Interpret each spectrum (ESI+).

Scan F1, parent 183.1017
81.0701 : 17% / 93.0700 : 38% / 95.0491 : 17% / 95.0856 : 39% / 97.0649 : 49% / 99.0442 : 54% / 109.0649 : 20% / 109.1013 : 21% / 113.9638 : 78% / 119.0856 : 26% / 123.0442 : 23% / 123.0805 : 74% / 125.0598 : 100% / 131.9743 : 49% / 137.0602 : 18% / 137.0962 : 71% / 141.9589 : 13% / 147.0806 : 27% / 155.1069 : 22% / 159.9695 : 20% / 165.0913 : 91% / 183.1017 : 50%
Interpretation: Likely formula C10H14O3 ([M+H]+, ion C10H15O3+). It comes off at 190 s.
Assigned peaks: 183.1017 = C10H15O3+ precursor; 165.0913 = C10H13O2+; 155.1069 = C9H15O2+; 147.0806 = C10H11O+; 137.0962 = C9H13O+; 137.0602 = C8H9O2+; 125.0598 = C7H9O2+; 123.0805 = C8H11O+; 123.0442 = C7H7O2+; 119.0856 = C9H11+; 109.1013 = C8H13+; 109.0649 = C7H9O+; 99.0442 = C5H7O2+; 97.0649 = C6H9O+; 95.0856 = C7H11+; 95.0491 = C6H7O+; 93.0700 = C7H9+; 81.0701 = C6H9+

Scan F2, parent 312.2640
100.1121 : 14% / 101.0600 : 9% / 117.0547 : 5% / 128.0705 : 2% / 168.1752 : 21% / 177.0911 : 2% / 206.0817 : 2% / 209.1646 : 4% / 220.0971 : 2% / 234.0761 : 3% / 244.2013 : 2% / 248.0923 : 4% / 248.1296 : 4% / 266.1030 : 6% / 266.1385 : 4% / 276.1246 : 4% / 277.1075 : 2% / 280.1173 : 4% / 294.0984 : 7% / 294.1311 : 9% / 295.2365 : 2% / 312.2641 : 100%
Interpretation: Ion formula C17H34N3O2+; adduct and structure open. This scan alone may not settle the call. It comes off at 194 s.

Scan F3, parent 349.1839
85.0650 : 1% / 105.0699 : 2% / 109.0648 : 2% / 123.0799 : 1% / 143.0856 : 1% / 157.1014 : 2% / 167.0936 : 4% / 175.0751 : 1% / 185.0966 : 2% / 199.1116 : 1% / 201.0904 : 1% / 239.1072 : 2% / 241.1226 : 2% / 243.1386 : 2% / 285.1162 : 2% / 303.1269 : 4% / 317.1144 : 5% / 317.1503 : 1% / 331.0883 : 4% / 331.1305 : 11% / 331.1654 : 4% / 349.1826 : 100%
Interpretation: Ion formula C14H30NaO8+; adduct and structure open. Another ion of the same compound would help confirm this. It comes off at 198 s.

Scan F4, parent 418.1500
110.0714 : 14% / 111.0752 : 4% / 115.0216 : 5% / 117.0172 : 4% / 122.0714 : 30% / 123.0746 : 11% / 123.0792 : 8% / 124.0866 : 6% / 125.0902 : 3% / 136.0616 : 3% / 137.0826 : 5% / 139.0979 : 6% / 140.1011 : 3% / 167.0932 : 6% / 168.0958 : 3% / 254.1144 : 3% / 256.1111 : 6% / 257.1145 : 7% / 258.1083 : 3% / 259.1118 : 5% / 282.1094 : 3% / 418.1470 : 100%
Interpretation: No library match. No formula scored well. Small ions: 167.0932 C7H11N4O+, 139.0979 C6H11N4+, 137.0826 C6H9N4+, 124.0866 C6H10N3+, 122.0714 C6H8N3+, 110.0714 C5H8N3+. Commonly read as 110.0714 (histidine immonium), though other structures fit. It comes off at 188 s.

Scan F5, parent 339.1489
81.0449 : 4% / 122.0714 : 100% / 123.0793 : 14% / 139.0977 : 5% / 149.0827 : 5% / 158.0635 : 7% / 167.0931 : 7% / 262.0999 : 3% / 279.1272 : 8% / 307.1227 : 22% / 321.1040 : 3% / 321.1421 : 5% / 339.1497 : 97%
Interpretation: Ion formula probably C15H23N4O3S+. It comes off at 199 s.
Assigned peaks: 339.1497 = C15H23N4O3S+ precursor; 307.1227 = C14H19N4O2S+; 279.1272 = C13H19N4OS+; 167.0931 = C7H11N4O+; 158.0635 = C7H12NOS+; 149.0827 = C7H9N4+; 139.0977 = C6H11N4+; 123.0793 = C6H9N3+•; 122.0714 = C6H8N3+

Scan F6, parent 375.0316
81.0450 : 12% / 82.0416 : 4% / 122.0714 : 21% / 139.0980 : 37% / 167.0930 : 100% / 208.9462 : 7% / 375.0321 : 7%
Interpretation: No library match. Tentative formulas, best first: C9H13N4NaO9P+ (100% of fragment height); C16H12ClN4O3S+ (100% of fragment height). The first would be C9H13N4O9P as [M+Na]+. Under C9H13N4NaO9P+: assigned ions: 208.9462 C2H3NaO8P+, 167.0930 C7H11N4O+, 139.0980 C6H11N4+, 122.0714 C6H8N3+, 81.0450 C4H5N2+. It comes off at 192 s.

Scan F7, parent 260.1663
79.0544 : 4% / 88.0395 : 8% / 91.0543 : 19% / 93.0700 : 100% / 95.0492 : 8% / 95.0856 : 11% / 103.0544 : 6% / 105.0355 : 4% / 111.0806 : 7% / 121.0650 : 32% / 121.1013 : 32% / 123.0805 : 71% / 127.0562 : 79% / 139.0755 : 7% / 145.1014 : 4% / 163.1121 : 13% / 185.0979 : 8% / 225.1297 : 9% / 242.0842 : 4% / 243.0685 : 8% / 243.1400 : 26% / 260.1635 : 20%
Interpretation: Ion formula probably C16H22NO2+. It comes off at 192 s.
Assigned peaks: 260.1635 = C16H22NO2+ precursor; 163.1121 = C11H15O+; 139.0755 = C8H11O2+; 123.0805 = C8H11O+; 121.1013 = C9H13+; 121.0650 = C8H9O+; 111.0806 = C7H11O+; 103.0544 = C8H7+; 95.0856 = C7H11+; 95.0492 = C6H7O+; 93.0700 = C7H9+; 91.0543 = C7H7+; 88.0395 = C3H6NO2+; 79.0544 = C6H7+

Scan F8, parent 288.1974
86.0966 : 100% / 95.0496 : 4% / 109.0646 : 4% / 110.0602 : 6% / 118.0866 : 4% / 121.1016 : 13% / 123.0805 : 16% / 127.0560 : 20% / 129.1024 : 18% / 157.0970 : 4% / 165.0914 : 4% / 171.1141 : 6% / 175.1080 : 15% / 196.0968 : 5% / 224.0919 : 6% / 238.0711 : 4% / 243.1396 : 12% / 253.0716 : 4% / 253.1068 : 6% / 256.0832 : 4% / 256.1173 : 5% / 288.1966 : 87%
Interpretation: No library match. No formula scored well. Neutral losses: C2H7N to 243.1396. Small ions: 123.0805 C8H11O+, 121.1016 C9H13+, 110.0602 C6H8NO+, 86.0966 C5H12N+. Commonly read as 86.0966 (leucine or isoleucine immonium), though other structures fit. It comes off at 191 s.

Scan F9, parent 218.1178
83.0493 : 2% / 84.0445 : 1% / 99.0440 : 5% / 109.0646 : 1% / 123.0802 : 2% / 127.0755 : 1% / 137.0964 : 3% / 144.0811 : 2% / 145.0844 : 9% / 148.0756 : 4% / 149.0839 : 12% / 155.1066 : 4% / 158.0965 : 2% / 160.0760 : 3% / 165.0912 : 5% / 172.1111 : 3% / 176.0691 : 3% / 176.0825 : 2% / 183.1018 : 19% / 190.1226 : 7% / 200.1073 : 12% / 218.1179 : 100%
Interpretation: Ion formula C13H16NO2+; adduct and structure open. It comes off at 195 s.
Assigned peaks: 218.1179 = C13H16NO2+ precursor; 200.1073 = C13H14NO+; 190.1226 = C12H16NO+; 165.0912 = C10H13O2+; 160.0760 = C10H10NO+; 158.0965 = C11H12N+; 149.0839 = C9H11NO+•; 148.0756 = C9H10NO+; 144.0811 = C10H10N+; 137.0964 = C9H13O+; 127.0755 = C7H11O2+; 123.0802 = C8H11O+; 109.0646 = C7H9O+; 99.0440 = C5H7O2+; 84.0445 = C4H6NO+; 83.0493 = C5H7O+

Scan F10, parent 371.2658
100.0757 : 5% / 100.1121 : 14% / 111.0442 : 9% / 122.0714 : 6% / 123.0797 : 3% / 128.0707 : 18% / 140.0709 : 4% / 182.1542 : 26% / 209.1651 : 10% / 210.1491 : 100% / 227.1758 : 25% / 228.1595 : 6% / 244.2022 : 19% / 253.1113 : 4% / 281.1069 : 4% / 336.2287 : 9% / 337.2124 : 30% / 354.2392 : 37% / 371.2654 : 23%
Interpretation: [M+H]+ of C18H34N4O4, probably N'-[6-[(6-amino-6-oxohexanoyl)amino]hexyl]hexanediamide, NC(=O)CCCCC(=O)NCCCCCCNC(=O)CCCCC(N)=O. It comes off at 199 s.
Assigned peaks: 371.2654 = C18H35N4O4+ precursor; 354.2392 = C18H32N3O4+; 336.2287 = C18H30N3O3+; 244.2022 = C12H26N3O2+ (piece *NCCCCCCNC(=O)CCCCC(N)=O); 228.1595 = C12H22NO3+; 227.1758 = C12H23N2O2+ (piece *CCCCCCNC(=O)CCCCC(N)=O); 210.1491 = C12H20NO2+; 209.1651 = C12H21N2O+; 182.1542 = C11H20NO+; 140.0709 = C7H10NO2+; 128.0707 = C6H10NO2+ (piece *C(=O)CCCCC(N)=O); 122.0714 = C6H8N3+; 111.0442 = C6H7O2+; 100.1121 = C6H14N+; 100.0757 = C5H10NO+ (piece *CCCCC(N)=O)
Candidates for C18H34N4O4 [M+H]+, with the chance of each: N'-[6-[(6-amino-6-oxohexanoyl)amino]hexyl]hexanediamide, NC(=O)CCCCC(=O)NCCCCCCNC(=O)CCCCC(N)=O 76%; other 24%

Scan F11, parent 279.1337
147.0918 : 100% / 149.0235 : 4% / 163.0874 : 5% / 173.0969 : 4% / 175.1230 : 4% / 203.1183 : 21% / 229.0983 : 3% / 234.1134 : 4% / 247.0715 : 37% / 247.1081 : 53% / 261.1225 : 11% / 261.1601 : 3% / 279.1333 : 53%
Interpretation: Tentatively alpha-ribazole, Cc1cc2ncn(C3OC(CO)C(O)C3O)c2cc1C (C14H18N2O4, [M+H]+). Likely class: Nucleoside and nucleotide analogues. It comes off at 197 s.
Assigned peaks: 279.1333 = C14H19N2O4+ precursor; 247.1081 = C13H15N2O3+; 203.1183 = C12H15N2O+; 163.0874 = C9H11N2O+; 147.0918 = C9H11N2+
Candidates for C14H18N2O4 [M+H]+, with the chance of each: alpha-ribazole, Cc1cc2ncn(C3OC(CO)C(O)C3O)c2cc1C 67%; other 33%

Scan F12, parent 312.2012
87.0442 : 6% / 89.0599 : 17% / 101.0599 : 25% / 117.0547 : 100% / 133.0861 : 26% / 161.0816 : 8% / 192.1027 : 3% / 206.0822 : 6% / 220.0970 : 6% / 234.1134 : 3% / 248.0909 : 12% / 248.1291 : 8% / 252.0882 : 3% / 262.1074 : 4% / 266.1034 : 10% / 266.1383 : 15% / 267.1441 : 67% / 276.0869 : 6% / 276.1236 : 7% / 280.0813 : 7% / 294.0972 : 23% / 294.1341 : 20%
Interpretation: Likely formula C13H26O7 ([M+NH4]+, ion C13H30NO7+). It comes off at 197 s.
Assigned peaks: 267.1441 = C11H23O7+; 161.0816 = C7H13O4+; 133.0861 = C6H13O3+; 117.0547 = C5H9O3+; 101.0599 = C5H9O2+; 89.0599 = C4H9O2+; 87.0442 = C4H7O2+

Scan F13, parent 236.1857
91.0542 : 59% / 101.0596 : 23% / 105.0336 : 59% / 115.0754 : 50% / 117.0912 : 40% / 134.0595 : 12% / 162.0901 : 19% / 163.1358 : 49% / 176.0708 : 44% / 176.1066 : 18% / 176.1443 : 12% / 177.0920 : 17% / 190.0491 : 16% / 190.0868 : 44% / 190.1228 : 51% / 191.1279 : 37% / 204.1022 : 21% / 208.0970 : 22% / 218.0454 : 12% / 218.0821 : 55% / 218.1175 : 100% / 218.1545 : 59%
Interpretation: Ion formula probably C11H26NO4+. This scan alone may not settle the call. It comes off at 189 s.

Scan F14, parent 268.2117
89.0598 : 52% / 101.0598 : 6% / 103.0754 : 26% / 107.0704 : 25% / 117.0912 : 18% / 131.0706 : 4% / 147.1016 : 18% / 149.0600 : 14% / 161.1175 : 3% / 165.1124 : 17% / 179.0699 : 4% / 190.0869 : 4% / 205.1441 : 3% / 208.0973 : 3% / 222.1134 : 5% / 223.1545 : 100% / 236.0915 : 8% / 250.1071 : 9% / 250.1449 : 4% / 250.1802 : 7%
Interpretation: Likely formula C12H26O5 ([M+NH4]+, ion C12H30NO5+). Likely class: Organooxygen compounds. It comes off at 189 s.
Assigned peaks: 223.1545 = C10H23O5+; 165.1124 = C7H17O4+; 147.1016 = C7H15O3+; 117.0912 = C6H13O2+; 107.0704 = C4H11O3+; 103.0754 = C5H11O2+; 101.0598 = C5H9O2+; 89.0598 = C4H9O2+

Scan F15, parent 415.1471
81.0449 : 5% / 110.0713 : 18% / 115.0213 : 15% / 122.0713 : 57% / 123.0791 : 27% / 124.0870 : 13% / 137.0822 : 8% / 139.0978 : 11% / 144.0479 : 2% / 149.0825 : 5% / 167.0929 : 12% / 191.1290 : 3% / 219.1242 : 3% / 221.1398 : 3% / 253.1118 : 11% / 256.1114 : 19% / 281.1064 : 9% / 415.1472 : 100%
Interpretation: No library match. Tentative formulas, best first: C17H27N4O4S2+ (100% of fragment height). Small ions: 167.0929 C7H11N4O+, 149.0825 C7H9N4+, 139.0978 C6H11N4+, 137.0822 C6H9N4+, 124.0870 C6H10N3+, 122.0713 C6H8N3+, 110.0713 C5H8N3+, 81.0449 C4H5N2+. Commonly read as 110.0713 (histidine immonium), though other structures fit. It comes off at 189 s.

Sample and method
Organism or sample type: Pseudo-nitzschia delicatissima
MS platform: Q-Exactive
Preparation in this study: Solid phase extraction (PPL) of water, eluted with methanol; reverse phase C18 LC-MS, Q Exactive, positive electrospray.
Extract: filtered (DOM)
Material: culture dissolved organic matter
Title: Pseudonitzschia Metabolomes
Tags: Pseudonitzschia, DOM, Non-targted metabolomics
